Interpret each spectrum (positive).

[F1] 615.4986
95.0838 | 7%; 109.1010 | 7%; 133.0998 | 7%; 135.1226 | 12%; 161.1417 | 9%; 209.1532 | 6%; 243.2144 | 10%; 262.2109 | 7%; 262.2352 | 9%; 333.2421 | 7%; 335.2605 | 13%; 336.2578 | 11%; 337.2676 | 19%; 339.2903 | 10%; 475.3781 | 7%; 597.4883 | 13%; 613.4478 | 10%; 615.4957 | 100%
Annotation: Ion formula probably C39H67O5+. A better scan would help confirm this. RT = 8.5 min

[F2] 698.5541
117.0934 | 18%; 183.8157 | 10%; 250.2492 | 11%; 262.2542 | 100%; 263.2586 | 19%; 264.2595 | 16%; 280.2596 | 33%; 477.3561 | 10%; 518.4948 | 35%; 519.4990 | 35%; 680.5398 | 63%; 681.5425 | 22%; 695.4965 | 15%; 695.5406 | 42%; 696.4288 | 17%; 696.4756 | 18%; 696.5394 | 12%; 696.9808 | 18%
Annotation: The ion is C40H76NO8+. RT = 8.7 min

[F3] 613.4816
95.0847 | 4% C7H11+; 109.1019 | 5%; 135.1154 | 5% C10H15+; 147.1135 | 6%; 149.1324 | 4% C11H17+; 173.1316 | 5% C13H17+; 175.1479 | 5% C13H19+; 259.2058 | 5%; 261.2206 | 6% C18H29O+; 333.2430 | 5%; 335.2573 | 16% C21H35O3+; 336.2604 | 5%; 337.2752 | 4%; 423.3608 | 64% C30H47O+; 424.3659 | 31%; 595.4753 | 9%; 611.4363 | 5%; 613.4832 | 100% C39H65O5+ precursor
Annotation: C39H65O5+; most likely C39H64O5 as [M+H]+. No structure assigned. Class: Glycerolipids. RT = 8.7 min

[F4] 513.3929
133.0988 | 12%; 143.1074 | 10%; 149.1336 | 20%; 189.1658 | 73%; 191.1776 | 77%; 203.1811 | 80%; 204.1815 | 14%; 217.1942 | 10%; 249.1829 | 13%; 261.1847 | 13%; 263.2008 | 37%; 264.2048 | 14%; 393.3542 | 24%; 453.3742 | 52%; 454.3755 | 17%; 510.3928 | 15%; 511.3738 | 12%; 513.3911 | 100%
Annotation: The ion is C33H53O4+. RT = 8.9 min

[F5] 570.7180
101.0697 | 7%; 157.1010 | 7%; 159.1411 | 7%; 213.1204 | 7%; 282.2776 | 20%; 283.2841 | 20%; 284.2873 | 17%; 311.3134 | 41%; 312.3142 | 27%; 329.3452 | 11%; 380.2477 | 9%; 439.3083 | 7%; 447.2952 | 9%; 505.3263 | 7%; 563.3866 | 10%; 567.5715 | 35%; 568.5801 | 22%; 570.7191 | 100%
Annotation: Small ions: 157.1010 C12H13+, 101.0697 C4H9N2O+. RT = 9.0 min

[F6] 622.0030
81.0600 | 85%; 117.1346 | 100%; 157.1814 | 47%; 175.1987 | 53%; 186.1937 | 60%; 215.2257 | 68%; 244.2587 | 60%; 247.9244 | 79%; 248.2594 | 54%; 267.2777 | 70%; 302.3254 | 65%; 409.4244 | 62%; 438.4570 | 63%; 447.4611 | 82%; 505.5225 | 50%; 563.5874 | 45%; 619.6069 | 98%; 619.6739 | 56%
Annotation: Unknown. RT = 9.6 min

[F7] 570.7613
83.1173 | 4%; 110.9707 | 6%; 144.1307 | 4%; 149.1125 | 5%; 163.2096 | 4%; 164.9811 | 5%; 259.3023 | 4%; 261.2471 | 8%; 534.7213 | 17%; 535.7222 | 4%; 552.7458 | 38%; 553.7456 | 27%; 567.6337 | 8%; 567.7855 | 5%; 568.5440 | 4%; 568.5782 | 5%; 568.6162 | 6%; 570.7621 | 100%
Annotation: Likely inorganic or metal-containing ion. RT = 9.6 min

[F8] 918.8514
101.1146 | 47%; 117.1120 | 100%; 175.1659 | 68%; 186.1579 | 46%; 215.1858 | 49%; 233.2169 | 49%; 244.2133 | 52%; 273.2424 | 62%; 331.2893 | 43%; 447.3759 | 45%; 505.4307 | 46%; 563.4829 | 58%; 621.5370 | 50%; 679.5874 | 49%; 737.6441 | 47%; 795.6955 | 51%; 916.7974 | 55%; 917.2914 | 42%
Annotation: Small ions: 117.1120 C4H13N4+. RT = 9.6 min

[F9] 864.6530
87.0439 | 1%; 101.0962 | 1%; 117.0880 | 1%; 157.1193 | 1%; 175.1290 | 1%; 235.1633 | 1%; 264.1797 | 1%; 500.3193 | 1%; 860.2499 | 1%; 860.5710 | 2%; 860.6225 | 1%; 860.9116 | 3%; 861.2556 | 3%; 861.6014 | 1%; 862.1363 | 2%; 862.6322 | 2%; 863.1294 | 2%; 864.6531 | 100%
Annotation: The ion is C48H91NNaO10+. This ion alone may not settle the call. RT = 9.9 min

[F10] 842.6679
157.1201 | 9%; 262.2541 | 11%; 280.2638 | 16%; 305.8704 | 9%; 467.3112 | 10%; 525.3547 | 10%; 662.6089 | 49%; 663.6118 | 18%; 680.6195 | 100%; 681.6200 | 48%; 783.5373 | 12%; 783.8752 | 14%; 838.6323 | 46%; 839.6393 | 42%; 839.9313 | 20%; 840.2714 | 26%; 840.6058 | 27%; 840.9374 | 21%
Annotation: The ion is C48H92NO10+. A better scan would help confirm this. RT = 9.9 min

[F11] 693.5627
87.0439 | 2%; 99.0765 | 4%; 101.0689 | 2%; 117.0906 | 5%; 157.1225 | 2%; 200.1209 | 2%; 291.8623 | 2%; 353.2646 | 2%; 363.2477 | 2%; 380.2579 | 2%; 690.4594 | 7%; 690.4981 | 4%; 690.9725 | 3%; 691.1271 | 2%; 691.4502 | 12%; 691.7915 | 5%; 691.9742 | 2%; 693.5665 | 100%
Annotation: Small ions: 117.0906 C6H13O2+, 87.0439 C4H7O2+. RT = 10.4 min

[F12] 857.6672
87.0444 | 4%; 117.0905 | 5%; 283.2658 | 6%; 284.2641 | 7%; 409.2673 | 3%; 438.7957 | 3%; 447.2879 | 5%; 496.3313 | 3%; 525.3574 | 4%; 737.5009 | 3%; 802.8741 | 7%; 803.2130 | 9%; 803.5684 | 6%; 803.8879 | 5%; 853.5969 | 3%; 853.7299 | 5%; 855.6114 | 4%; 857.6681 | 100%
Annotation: Small ions: 117.0905 C6H13O2+, 87.0444 C4H7O2+. RT = 10.5 min

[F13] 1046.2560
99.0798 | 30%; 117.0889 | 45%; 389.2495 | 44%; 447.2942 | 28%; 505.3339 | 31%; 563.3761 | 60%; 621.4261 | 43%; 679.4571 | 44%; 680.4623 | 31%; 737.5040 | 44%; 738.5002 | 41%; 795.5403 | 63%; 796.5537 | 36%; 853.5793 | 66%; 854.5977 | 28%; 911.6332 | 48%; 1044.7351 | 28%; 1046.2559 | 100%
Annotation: Unassigned. RT = 10.6 min

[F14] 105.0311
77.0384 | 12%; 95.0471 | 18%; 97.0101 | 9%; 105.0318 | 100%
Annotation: Ion formula probably C7H5O+. RT = 11.3 min

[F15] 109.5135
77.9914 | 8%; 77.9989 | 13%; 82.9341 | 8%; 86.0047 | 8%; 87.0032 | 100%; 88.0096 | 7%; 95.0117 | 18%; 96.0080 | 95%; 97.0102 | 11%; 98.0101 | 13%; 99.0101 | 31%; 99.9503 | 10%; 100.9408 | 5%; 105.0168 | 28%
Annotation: Unknown. RT = 11.6 min

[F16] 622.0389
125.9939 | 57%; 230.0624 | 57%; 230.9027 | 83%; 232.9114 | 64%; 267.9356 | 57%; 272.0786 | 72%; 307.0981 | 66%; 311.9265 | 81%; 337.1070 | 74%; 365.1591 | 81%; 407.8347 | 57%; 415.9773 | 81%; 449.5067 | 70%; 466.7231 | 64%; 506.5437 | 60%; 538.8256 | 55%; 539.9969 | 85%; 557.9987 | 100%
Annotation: Likely inorganic or metal-containing ion. RT = 12.7 min

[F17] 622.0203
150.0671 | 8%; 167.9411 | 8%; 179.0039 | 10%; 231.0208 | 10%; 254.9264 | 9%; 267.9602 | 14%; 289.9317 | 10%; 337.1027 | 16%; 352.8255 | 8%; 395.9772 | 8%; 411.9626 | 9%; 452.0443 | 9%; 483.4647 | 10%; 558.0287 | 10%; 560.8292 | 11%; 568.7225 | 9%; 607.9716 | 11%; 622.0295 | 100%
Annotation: Likely inorganic or metal-containing ion. RT = 12.8 min

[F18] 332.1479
105.0323 | 10% C7H5O+ benzoyl; 149.0096 | 3%; 149.0592 | 100% C9H9O2+ (*CCOC(=O)c1ccccc1); 150.0624 | 14%; 215.0222 | 3%
Annotation: [M+NH4]+ of C18H18O5, probably Diethylene glycol dibenzoate, O=C(OCCOCCOC(=O)c1ccccc1)c1ccccc1. Class: Benzene and substituted derivatives. A better scan would help confirm this. RT = 12.9 min.
Structure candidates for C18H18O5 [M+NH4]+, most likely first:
Diethylene glycol dibenzoate, O=C(OCCOCCOC(=O)c1ccccc1)c1ccccc1 85%
something else 15%

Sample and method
Species: Homo sapiens
Acquired on: maXis
Preparation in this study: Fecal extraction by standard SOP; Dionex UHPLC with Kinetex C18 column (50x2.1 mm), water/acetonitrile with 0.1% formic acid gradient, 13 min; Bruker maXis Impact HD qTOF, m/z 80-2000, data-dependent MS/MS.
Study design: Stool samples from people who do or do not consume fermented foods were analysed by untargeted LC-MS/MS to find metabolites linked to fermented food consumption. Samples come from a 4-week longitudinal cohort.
Material: feces
Dataset: Danone fermentation study
Tags: fecal, fermentation, fermented foods
